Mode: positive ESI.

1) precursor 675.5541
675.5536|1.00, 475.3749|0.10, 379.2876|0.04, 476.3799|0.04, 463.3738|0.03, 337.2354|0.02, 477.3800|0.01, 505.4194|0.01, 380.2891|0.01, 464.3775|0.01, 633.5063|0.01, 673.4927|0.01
Ion formula probably C40H76NaO6+. Observed at 9.1 min.

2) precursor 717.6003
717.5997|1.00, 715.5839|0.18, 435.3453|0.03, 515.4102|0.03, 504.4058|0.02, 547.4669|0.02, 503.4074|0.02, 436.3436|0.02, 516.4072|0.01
Ion formula probably C43H82NaO6+. This scan alone may not settle the call. Observed at 9.1 min.

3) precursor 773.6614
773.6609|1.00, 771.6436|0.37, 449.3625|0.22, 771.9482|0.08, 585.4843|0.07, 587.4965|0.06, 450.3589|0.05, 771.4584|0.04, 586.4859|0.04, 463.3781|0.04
Ion formula probably C47H90NaO6+. This scan alone may not settle the call. Observed at 9.1 min.

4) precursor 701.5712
701.5698|1.00 C42H78NaO6+ precursor, 379.2830|0.20, 501.3953|0.19, 365.2671|0.11 C20H38NaO4+, 503.4088|0.07, 502.3946|0.04, 505.4226|0.04 C30H58NaO4+, 380.2873|0.03, 393.3026|0.03, 345.2767|0.02 C21H38NaO2+, 179.1062|0.02 C11H15O2+, 253.1083|0.02, 501.3492|0.02, 506.4283|0.02, 504.4098|0.01
Ion formula probably C42H78NaO6+. Observed at 9.2 min.

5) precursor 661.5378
661.5381|1.00 C39H74NaO6+ precursor, 461.3601|0.16 C27H50NaO4+, 462.3635|0.04, 393.2978|0.03 C22H42NaO4+, 477.3939|0.03 C30H53O4+, 379.2832|0.02, 435.3434|0.02 C25H48NaO4+, 491.4060|0.01 C29H56NaO4+, 478.3972|0.01, 394.3000|0.01, 337.2350|0.01 C18H34NaO4+
Ion formula probably C39H74NaO6+. Observed at 9.4 min.

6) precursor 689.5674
689.5674|1.00 C41H78NaO6+ precursor, 489.3906|0.11 C29H54NaO4+, 490.3938|0.04, 463.3758|0.02 C27H52NaO4+, 477.3899|0.02 C28H54NaO4+, 505.4200|0.01, 464.3787|0.01, 491.3965|0.01, 478.3930|0.01
Ion formula probably C41H78NaO6+. This scan alone may not settle the call. Confidence 0.52. Observed at 9.6 min.

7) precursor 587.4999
587.5010|1.00 C36H68NaO4+ precursor, 305.2459|0.05 C18H34NaO2+, 237.1080|0.01, 306.2457|0.01, 195.0983|0.01 C9H16NaO3+
Ion formula probably C36H68NaO4+. This scan alone may not settle the call. Confidence 0.85. Observed at 9.6 min.

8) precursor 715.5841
715.5845|1.00 C43H80NaO6+ precursor, 393.2978|0.20 C22H42NaO4+, 515.4078|0.19 C31H56NaO4+, 379.2798|0.08, 394.3015|0.06, 516.4116|0.05, 435.3483|0.03 C27H47O4+, 517.4160|0.03, 505.4252|0.02 C32H57O4+, 345.2763|0.02 C21H38NaO2+, 380.2852|0.01, 503.4033|0.01, 245.1494|0.01, 504.4033|0.01, 673.5323|0.01, 407.3131|0.01 C23H44NaO4+
Ion formula probably C43H80NaO6+. Observed at 9.7 min.

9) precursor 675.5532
675.5532|1.00 C40H76NaO6+ precursor, 475.3758|0.15 C28H52NaO4+, 476.3772|0.06, 365.2657|0.03 C20H38NaO4+, 421.3283|0.03 C24H46NaO4+, 435.3453|0.03 C25H48NaO4+, 407.3125|0.02 C23H44NaO4+, 477.3916|0.02 C28H54NaO4+, 422.3316|0.01, 379.2786|0.01, 673.4733|0.01, 408.3223|0.01, 475.2928|0.01, 255.1204|0.01 C11H20NaO5+, 436.3474|0.01, 195.0984|0.01 C9H16NaO3+
Likely formula C40H76O6 ([M+Na]+, ion C40H76NaO6+). Confidence 0.89. Observed at 9.7 min.

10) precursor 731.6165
731.6167|1.00 C44H84NaO6+ precursor, 729.6042|0.06, 533.4183|0.03 C31H58NaO5+, 183.0626|0.03 C7H12NaO4+, 309.1671|0.03 C15H26NaO5+, 729.4295|0.03
Ion formula probably C44H84NaO6+. Confidence 0.68. Observed at 9.7 min.

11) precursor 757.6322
757.6326|1.00 C46H86NaO6+ precursor, 477.3899|0.19 C28H54NaO4+, 478.3981|0.07, 557.4616|0.03, 558.4561|0.02, 195.1024|0.02 C11H15O3+, 755.3893|0.02, 755.6450|0.02, 559.4670|0.02
Ion formula probably C46H86NaO6+. Confidence 0.55. Observed at 9.9 min.

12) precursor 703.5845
703.5852|1.00 C42H80NaO6+ precursor, 503.4071|0.09 C30H56NaO4+, 379.2826|0.04 C21H40NaO4+, 504.4098|0.03, 463.3748|0.02 C27H52NaO4+, 477.3890|0.02, 505.4188|0.01, 380.2875|0.01, 464.3813|0.01, 407.3145|0.01, 365.2681|0.01 C22H37O4+, 478.3965|0.01, 661.5339|0.01, 701.5680|0.01
Likely formula C42H80O6 ([M+Na]+, ion C42H80NaO6+). Confidence 0.91. Observed at 9.9 min.
Candidates for C42H80O6 [M+Na]+, with the chance of each: 2,2-bis(dodecanoyloxymethyl)butyl dodecanoate, CCCCCCCCCCCC(=O)OCC(CC)(COC(=O)CCCCCCCCCCC)COC(=O)CCCCCCCCCCC, p=0.19; not listed, p=0.81

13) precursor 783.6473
783.6478|1.00 C48H88NaO6+ precursor, 503.4061|0.27 C30H56NaO4+, 583.4703|0.21 C36H64NaO4+, 463.3757|0.09 C27H52NaO4+, 303.2294|0.08 C18H32NaO2+, 504.4073|0.08, 584.4736|0.06, 464.3795|0.04, 781.5229|0.03, 781.6600|0.03, 599.4971|0.02, 781.7111|0.02, 223.0998|0.02, 163.0697|0.02, 255.1189|0.01, 600.4974|0.01, 255.2296|0.01, 781.4252|0.01
Likely formula C48H88O6 ([M+Na]+, ion C48H88NaO6+). Confidence 0.96. Observed at 9.9 min.

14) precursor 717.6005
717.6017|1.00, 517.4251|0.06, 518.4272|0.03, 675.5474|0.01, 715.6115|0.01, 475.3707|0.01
Ion formula C43H82NaO6+; adduct and structure open. Observed at 10.0 min.

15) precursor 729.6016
729.6016|1.00 C44H82NaO6+ precursor, 529.4230|0.21 C32H58NaO4+, 407.3139|0.17 C23H44NaO4+, 393.2972|0.07 C22H42NaO4+, 530.4243|0.07, 408.3159|0.05, 503.4048|0.03, 345.2770|0.03 C21H38NaO2+, 394.2993|0.02, 689.5818|0.02, 547.4661|0.01, 435.3434|0.01 C25H48NaO4+, 267.1240|0.01, 385.1882|0.01, 531.4293|0.01, 504.4081|0.01, 253.1474|0.01
Likely formula C44H82O6 ([M+Na]+, ion C44H82NaO6+). Confidence 0.82. Observed at 10.1 min.

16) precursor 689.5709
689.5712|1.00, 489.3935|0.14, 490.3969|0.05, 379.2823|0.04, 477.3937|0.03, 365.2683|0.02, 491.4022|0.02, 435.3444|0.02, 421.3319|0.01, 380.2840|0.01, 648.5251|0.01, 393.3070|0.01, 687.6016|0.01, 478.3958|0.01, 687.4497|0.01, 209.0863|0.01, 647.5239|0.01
Ion formula probably C41H78NaO6+. Observed at 10.2 min.

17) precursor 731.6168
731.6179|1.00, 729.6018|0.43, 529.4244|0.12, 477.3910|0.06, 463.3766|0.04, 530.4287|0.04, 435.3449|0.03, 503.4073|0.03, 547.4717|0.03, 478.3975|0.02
Ion formula probably C44H84NaO6+. This scan alone may not settle the call. Observed at 10.3 min.

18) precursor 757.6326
757.6338|1.00 C46H86NaO6+ precursor, 463.3756|0.24 C27H52NaO4+, 557.4504|0.08, 464.3830|0.07, 477.3960|0.03, 478.3959|0.02, 558.4706|0.02, 547.4592|0.01, 341.1684|0.01, 465.3736|0.01, 239.1245|0.01 C11H20NaO4+, 409.1556|0.01, 397.2108|0.01
Ion formula probably C46H86NaO6+. Observed at 10.8 min.

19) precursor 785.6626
785.6655|1.00 C48H90NaO6+ precursor, 585.4861|0.17 C36H66NaO4+, 505.4248|0.15 C32H57O4+, 503.4056|0.12 C30H56NaO4+, 586.4899|0.08, 506.4295|0.05, 267.1237|0.05 C14H19O5+, 303.2305|0.05 C18H32NaO2+, 255.1269|0.04, 504.4384|0.04, 783.5140|0.03, 504.4010|0.03, 193.0828|0.03 C9H14NaO3+, 570.4601|0.03 C35H63NaO4+•, 223.0920|0.03, 409.2180|0.03
Ion formula probably C48H90NaO6+. This scan alone may not settle the call. Confidence 0.73. Observed at 10.9 min.

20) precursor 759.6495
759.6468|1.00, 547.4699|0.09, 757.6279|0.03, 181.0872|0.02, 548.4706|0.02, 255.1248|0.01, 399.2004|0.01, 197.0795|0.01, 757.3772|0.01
Ion formula probably C46H88NaO6+. Observed at 11.0 min.

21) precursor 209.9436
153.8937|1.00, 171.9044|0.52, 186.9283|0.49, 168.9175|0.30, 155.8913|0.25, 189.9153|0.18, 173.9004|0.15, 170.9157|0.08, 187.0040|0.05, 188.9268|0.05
Reads as inorganic or metal-containing ion. Confidence 0.80. Observed at 11.3 min.

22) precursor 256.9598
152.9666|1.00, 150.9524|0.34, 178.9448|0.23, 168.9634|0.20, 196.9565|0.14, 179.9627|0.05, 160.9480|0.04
Reads as inorganic or metal-containing ion. Confidence 0.80. Observed at 11.4 min.

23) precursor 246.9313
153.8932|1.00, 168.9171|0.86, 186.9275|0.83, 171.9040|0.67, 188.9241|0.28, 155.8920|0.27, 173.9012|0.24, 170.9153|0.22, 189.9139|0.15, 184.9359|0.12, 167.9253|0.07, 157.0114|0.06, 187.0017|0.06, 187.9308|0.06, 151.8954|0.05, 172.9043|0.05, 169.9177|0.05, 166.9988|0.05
Reads as inorganic or metal-containing ion. Confidence 0.80. Observed at 11.6 min.

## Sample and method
MS platform: maXis
Preparation in this study: Chemically synthesized acyl ester mixtures; LC-MS/MS on Bruker maXis HD Q-ToF, Kinetex polar C18 column, water/acetonitrile with 0.1% formic acid gradient, positive mode.
Material: synthetic acyl ester mixture with fatty acid C12:0
Run type: standard
Method: LC-MS/MS, maXis Q-ToF, positive mode
Title: Synthetic mixtures of acyl esters
